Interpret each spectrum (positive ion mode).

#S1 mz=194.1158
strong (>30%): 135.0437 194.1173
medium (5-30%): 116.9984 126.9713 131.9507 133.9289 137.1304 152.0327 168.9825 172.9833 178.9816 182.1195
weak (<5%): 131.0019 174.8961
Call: Composition C11H16NO2+; not identified further. A better scan would help confirm this. Observed at 500 s.

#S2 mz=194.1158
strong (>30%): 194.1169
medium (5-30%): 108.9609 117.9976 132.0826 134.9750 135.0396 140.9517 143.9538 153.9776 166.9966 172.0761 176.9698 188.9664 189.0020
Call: Composition C11H16NO2+; not identified further. A better scan would help confirm this. Observed at 501 s.

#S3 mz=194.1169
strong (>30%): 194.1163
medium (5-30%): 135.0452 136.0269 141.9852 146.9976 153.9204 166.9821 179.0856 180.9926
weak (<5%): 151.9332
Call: Composition C11H16NO2+; not identified further. A better scan would help confirm this. Observed at 502 s.

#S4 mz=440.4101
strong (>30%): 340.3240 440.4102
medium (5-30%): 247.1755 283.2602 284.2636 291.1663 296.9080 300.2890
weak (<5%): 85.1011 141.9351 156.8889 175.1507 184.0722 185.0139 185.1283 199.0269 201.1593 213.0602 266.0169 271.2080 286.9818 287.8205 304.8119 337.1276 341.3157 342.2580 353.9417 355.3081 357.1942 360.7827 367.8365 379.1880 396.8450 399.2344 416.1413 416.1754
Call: Best ion formula, uncertain: C27H54NO3+. Estimated probability 0.59. Observed at 508 s.
Fragment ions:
- m/z 85.1011 C6H13+
- m/z 283.2602 C18H35O2+
- m/z 300.2890 C18H38NO2+
- m/z 340.3240 C21H42NO2+
- m/z 440.4102 C27H54NO3+ (precursor)

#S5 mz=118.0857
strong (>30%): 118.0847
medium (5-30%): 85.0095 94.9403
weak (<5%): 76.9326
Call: Best ion formula, uncertain: C5H12NO2+. A better scan would help confirm this. Observed at 510 s.

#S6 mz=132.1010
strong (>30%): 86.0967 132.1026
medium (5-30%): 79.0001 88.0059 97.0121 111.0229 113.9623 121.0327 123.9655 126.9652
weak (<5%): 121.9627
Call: Ion C6H14NO2+, likely [M+H]+ of C6H13NO2; structure open. A better scan would help confirm this. Estimated probability 0.90. Observed at 513 s.
Fragment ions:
- m/z 86.0967 C5H12N+ loss of CH2O2
- m/z 132.1026 C6H14NO2+ (precursor)
Candidates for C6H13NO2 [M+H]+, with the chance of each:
- Leucine, CC(C)CC(N)C(=O)O 0.31
- Isoleucine, CCC(C)C(N)C(=O)O 0.04
- something else 0.65

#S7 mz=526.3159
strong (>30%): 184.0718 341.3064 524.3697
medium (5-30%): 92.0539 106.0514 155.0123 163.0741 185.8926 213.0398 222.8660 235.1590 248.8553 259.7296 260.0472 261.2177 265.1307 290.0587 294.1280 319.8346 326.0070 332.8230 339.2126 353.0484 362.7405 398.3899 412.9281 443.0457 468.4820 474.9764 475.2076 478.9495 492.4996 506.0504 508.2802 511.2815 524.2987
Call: Composition C24H49NO9P+; not identified further. A better scan would help confirm this. Some main peaks are unassigned, so the spectrum may be mixed. Observed at 515 s.

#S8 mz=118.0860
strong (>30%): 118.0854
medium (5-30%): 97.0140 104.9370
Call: Best ion formula, uncertain: C5H12NO2+. A better scan would help confirm this. Observed at 515 s.

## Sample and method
Organism: Mus musculus
Instrument: maXis
Preparation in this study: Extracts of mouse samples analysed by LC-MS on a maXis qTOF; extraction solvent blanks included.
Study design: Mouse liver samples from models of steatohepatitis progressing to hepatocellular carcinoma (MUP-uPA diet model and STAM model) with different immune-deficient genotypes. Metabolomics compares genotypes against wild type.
Model: MUP-uPA
Genotype: wild type
Data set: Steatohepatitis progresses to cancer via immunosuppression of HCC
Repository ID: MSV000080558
